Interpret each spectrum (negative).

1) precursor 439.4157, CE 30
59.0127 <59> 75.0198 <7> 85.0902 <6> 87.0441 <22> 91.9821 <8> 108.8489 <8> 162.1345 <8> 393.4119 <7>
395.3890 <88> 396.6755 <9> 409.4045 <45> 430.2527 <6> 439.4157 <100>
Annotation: Best ion formula, uncertain: C28H55O3-. This spectrum alone may not be enough to confirm it. (p = 0.80). It comes off at 10.9 min.
Fragment ions: m/z 87.0441 C4H7O2-; m/z 395.3890 C26H51O2- (loss of C2H4O); m/z 409.4045 C27H53O2- (loss of CH2O); m/z 439.4157 precursor

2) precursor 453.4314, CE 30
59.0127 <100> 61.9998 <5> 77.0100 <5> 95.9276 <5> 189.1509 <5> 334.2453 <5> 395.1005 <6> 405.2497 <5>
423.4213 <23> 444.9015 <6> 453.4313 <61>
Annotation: Best ion formula, uncertain: C29H57O3-. It comes off at 10.9 min.

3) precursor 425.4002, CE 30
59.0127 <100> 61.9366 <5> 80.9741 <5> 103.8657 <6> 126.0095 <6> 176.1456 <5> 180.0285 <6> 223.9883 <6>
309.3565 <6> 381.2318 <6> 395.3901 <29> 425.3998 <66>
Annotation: Best ion formula, uncertain: C27H53O3-. (p = 0.60). It comes off at 11.0 min.
Fragment ions: m/z 59.0127 C2H3O2-; m/z 425.3998 precursor

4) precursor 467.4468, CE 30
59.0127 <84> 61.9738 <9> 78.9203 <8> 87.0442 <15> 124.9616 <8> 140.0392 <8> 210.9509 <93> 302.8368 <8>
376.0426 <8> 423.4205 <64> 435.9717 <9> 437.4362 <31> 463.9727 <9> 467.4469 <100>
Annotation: Ion formula C30H59O3-; adduct and structure open. This scan alone may not settle the call. (p = 0.97). It comes off at 11.0 min.
Fragment ions: m/z 59.0127 C2H3O2-; m/z 87.0442 C4H7O2-; m/z 423.4205 C28H55O2- (loss of C2H4O); m/z 437.4362 C29H57O2- (loss of CH2O); m/z 467.4469 precursor

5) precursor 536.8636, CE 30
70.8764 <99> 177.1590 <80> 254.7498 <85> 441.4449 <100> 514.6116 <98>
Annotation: Likely inorganic or metal-containing ion. (p = 0.65). It comes off at 10.9 min.

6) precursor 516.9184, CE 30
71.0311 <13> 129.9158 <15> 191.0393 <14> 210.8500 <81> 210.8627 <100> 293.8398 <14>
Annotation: Likely inorganic or metal-containing ion. (p = 0.65). It comes off at 11.0 min.

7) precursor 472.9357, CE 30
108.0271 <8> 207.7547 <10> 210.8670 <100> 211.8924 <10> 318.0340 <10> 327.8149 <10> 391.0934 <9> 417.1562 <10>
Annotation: Likely inorganic or metal-containing ion. (p = 0.65). It comes off at 11.0 min.

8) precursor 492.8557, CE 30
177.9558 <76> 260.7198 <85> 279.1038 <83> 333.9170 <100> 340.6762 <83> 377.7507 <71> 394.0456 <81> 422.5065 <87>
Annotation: Likely inorganic or metal-containing ion. (p = 0.65). It comes off at 10.9 min.

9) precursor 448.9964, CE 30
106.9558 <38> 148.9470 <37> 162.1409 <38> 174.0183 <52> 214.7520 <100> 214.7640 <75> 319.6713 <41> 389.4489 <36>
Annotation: Likely inorganic or metal-containing ion. (p = 0.65). It comes off at 10.9 min.

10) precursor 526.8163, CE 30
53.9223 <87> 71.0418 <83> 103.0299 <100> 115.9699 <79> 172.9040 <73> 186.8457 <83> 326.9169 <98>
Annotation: Likely inorganic or metal-containing ion. (p = 0.65). It comes off at 11.0 min.

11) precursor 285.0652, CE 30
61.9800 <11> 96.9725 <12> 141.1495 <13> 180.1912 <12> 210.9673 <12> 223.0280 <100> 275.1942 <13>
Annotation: Candidate ion formulas, none certain: C12H14ClN2O4- (66% of fragment height). It comes off at 10.9 min.

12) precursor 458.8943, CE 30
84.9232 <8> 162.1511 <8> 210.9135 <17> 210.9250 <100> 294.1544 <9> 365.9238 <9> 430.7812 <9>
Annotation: Likely inorganic or metal-containing ion. (p = 0.65). It comes off at 11.0 min.

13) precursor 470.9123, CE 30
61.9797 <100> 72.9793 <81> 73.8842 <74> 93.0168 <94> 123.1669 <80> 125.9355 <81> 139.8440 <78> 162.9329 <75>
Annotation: Likely inorganic or metal-containing ion. (p = 0.65) The spectrum may be mixed. It comes off at 11.0 min.

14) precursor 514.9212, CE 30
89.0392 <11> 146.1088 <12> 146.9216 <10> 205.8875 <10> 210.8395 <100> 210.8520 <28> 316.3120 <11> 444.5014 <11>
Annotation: Likely inorganic or metal-containing ion. (p = 0.65). It comes off at 10.9 min.

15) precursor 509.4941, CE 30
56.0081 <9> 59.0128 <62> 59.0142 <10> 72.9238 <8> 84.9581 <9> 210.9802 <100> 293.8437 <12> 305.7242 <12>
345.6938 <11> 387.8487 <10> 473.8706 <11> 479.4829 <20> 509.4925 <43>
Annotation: Ion formula C33H65O3-; adduct and structure open. This scan alone may not settle the call. Some main peaks are unassigned, so the spectrum may be mixed. It comes off at 11.0 min.

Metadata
Mass spectrometer: Thermo Q Exactive HF-X Orbitrap
Sample: run type: pooled QC; method: reversed phase C30, polarity switching; chromatography: Reversed phase; Thermo Accucore C30 (150 x 2.1 mm, 2.6 µm); sec fraction: QC Pool; material: Blood (plasma); sample source: Plasma VLDL Fraction
Study: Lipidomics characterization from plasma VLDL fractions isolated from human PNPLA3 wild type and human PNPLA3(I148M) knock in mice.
